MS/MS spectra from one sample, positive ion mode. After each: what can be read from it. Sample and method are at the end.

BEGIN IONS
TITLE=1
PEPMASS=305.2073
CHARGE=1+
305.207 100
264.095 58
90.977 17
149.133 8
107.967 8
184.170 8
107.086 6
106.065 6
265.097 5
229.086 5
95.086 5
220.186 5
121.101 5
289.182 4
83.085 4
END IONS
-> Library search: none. Formula: undetermined. By mass alone: 149.133 C11H17+, 121.101 C9H13+, 107.086 C8H11+, 95.086 C7H11+, 83.085 C6H11+. Observed at 9.6 min.

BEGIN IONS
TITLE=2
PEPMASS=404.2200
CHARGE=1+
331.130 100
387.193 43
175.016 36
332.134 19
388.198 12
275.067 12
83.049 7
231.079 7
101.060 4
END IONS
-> Likely metal adduct ion. (p = 0.57). Observed at 9.6 min.

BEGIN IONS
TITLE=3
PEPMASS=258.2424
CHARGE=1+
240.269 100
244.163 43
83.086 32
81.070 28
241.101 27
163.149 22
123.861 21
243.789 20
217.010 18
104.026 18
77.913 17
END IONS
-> Peaks explained: 163.149 C12H19+, 83.086 C6H11+, 81.070 C6H9+. Best ion formula, uncertain: C15H32NO2+. Observed at 9.6 min.

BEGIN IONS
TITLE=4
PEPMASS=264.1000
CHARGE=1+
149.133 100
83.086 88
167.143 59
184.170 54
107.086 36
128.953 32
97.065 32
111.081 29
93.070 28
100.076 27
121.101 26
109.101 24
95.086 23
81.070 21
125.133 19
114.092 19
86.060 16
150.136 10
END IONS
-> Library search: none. Formula: undetermined. By mass alone: 111.081 C7H11O+, 107.086 C8H11+, 97.065 C6H9O+, 93.070 C7H9+, 83.086 C6H11+. Observed at 9.6 min.

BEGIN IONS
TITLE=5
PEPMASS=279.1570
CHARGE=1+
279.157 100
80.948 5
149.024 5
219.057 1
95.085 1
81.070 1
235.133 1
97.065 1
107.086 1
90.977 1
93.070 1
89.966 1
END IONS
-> The ion is C14H24NaO4+. This ion alone may not settle the call. Observed at 9.6 min.

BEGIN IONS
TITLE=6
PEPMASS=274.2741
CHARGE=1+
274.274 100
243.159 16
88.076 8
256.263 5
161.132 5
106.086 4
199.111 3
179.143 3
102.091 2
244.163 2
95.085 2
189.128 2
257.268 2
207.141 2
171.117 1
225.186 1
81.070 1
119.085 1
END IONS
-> Fragment formulas: 256.263 C16H34NO+, 106.086 C4H12NO2+, 88.076 C4H10NO+. The ion is C16H36NO2+. Observed at 9.6 min.

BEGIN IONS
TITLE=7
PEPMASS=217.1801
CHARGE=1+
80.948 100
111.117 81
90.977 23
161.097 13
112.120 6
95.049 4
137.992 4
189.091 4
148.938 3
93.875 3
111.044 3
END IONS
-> Assigned ions: 111.117 C8H15+, 95.049 C6H7O+. Best ion formula, uncertain: C12H25O3+. Observed at 9.7 min.

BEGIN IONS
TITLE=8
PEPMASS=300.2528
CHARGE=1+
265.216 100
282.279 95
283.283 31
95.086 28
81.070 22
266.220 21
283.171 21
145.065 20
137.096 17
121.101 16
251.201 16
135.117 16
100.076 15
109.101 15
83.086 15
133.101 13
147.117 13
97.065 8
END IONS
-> Peaks explained: 265.216 C17H29O2+, 137.096 C9H13O+, 95.086 C7H11+, 81.070 C6H9+. Best ion formula, uncertain: C17H34NO3+. (p = 0.59). Observed at 9.7 min.

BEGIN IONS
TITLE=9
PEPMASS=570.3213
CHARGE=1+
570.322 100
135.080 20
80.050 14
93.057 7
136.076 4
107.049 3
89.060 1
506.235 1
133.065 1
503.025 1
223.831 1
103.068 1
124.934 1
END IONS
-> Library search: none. Ranked ion formulas (unconfirmed): C36H44NO5+ 0.34. By mass alone: 136.076 C8H10NO+, 89.060 C4H9O2+, 80.050 C5H6N+. Often a marker: 136.076 (tyrosine immonium); isomers are possible. Observed at 9.7 min.

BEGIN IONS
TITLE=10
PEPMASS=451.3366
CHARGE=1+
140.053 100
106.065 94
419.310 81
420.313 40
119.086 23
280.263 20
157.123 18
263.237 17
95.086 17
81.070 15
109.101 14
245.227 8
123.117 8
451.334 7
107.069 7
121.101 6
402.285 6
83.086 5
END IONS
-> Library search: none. Formula: undetermined. Mass differences fit CH4O to 419.310. By mass alone: 157.123 C9H17O2+, 119.086 C9H11+, 106.065 C7H8N+, 95.086 C7H11+, 81.070 C6H9+. Observed at 9.7 min.

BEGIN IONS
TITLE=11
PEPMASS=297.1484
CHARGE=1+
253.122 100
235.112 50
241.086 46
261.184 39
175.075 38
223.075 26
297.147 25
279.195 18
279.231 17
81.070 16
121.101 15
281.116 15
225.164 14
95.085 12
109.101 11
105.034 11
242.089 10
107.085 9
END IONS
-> Fragment formulas: 253.122 C17H17O2+, 241.086 C15H13O3+, 235.112 C17H15O+, 223.075 C15H11O2+, 175.075 C11H11O2+, 81.070 C6H9+. Best ion formula, uncertain: C19H21O3+. (p = 0.84). Observed at 9.8 min.

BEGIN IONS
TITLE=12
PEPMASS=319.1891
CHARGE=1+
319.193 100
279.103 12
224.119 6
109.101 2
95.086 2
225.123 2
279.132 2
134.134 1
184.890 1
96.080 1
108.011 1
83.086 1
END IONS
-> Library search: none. Formula: undetermined. By mass alone: 109.101 C8H13+, 95.086 C7H11+, 83.086 C6H11+. Observed at 9.8 min.

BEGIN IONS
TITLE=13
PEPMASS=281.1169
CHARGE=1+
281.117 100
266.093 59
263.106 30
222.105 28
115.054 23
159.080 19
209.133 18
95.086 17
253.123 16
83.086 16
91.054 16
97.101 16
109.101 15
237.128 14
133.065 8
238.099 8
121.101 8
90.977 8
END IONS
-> Best ion formula, uncertain: C18H17O3+. May be an in-source fragment. (p = 0.64). Observed at 9.8 min.

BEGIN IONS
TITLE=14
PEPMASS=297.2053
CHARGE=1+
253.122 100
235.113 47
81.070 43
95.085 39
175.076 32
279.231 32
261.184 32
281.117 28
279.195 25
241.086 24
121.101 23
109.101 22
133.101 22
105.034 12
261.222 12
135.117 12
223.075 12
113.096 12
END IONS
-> Main product ions: 95.085 C7H11+, 81.070 C6H9+. Best ion formula, uncertain: C17H29O4+. Observed at 9.8 min.

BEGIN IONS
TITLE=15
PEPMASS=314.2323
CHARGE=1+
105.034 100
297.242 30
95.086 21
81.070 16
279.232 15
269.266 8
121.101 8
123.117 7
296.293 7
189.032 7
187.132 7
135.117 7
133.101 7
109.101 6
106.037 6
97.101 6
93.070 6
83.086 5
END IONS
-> Fragments: 121.101 C9H13+, 105.034 C7H5O+, 95.086 C7H11+, 81.070 C6H9+. Best ion formula, uncertain: C17H32NO4+. (p = 0.56). Observed at 9.8 min.

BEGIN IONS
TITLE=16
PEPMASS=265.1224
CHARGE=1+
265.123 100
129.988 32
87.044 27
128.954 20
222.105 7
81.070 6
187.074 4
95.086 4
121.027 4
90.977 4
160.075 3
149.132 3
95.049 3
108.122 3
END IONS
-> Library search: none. Formula: undetermined. Mass differences fit C6H6 to 187.074. By mass alone: 95.086 C7H11+, 87.044 C4H7O2+, 81.070 C6H9+. Observed at 9.8 min.

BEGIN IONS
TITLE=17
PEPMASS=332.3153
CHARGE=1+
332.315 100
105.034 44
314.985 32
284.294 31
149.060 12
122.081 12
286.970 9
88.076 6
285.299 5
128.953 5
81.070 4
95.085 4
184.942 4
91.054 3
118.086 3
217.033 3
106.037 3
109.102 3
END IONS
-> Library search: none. Formula: undetermined. By mass alone: 122.081 C4H12NO3+, 95.085 C7H11+, 91.054 C7H7+, 88.076 C4H10NO+, 81.070 C6H9+. Observed at 9.9 min.

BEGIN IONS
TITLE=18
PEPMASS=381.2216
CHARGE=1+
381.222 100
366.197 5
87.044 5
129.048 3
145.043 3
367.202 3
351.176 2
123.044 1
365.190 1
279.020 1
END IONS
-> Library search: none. Ranked ion formulas (unconfirmed): C20H33N2O3S+ 0.12. By mass alone: 123.044 C7H7O2+, 87.044 C4H7O2+. Observed at 9.9 min.

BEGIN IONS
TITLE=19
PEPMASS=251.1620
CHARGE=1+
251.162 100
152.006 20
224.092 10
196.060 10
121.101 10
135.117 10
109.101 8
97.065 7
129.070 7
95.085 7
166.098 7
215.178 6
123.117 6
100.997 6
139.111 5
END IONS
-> The ion is C13H24NaO3+. This ion alone may not settle the call. Observed at 9.9 min.

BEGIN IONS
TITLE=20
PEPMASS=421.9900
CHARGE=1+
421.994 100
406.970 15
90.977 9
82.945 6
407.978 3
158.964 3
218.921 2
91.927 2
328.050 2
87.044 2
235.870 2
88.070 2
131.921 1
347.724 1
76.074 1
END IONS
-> Likely inorganic or metal-containing ion. (p = 0.65). Observed at 9.9 min.

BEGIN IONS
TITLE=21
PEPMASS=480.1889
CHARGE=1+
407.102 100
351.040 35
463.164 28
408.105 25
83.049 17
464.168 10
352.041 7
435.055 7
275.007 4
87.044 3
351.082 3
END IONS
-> Assigned ions: 407.102 C16H25O8P2+, 351.040 C12H17O8P2+. Best ion formula, uncertain: C20H36NO8P2+. (p = 0.64). Observed at 9.9 min.
Chance of each structure for C20H32O8P2 [M+NH4]+: COP1(=O)OCC2(CO1)COP(=O)(Oc1ccc(C(C)(C)C)cc1C(C)(C)C)OC2 (in silico) 0.12; none of these 0.88

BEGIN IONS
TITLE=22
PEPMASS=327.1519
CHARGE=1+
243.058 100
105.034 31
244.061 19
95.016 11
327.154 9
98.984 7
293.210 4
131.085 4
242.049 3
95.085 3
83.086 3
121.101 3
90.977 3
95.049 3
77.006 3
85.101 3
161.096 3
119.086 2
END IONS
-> Main product ions: 243.058 C13H11N2OS+, 105.034 C7H5O+. C19H23N2OS+; most likely C19H22N2OS as [M+H]+. No structure assigned. (p = 0.81). Observed at 9.9 min.

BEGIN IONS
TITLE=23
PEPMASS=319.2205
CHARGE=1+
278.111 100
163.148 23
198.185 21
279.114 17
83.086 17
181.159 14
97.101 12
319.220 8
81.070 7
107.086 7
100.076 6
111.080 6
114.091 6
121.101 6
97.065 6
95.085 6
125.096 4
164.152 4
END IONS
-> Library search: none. Formula: undetermined. By mass alone: 163.148 C12H19+, 107.086 C8H11+, 97.101 C7H13+, 83.086 C6H11+, 81.070 C6H9+. Observed at 9.9 min.

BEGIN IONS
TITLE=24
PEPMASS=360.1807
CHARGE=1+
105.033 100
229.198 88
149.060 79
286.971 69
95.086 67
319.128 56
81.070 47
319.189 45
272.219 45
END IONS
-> Main product ions: 149.060 C9H9O2+, 105.033 C7H5O+, 95.086 C7H11+, 81.070 C6H9+. Best ion formula, uncertain: C20H26NO5+. Observed at 9.9 min.

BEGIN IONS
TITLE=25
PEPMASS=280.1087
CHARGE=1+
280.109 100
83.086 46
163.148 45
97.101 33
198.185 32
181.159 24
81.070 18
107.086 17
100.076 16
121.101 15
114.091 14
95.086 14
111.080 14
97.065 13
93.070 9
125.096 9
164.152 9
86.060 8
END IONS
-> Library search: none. Ranked ion formulas (unconfirmed): C14H19NO3P+ 0.11. By mass alone: 163.148 C12H19+, 107.086 C8H11+, 97.101 C7H13+, 83.086 C6H11+, 81.070 C6H9+. Observed at 10.0 min.

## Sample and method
MS platform: Q Exactive
This injection: method: positive mode; run type: blank
Study: Marine DOM Hawaii K-Bay Survey
Repository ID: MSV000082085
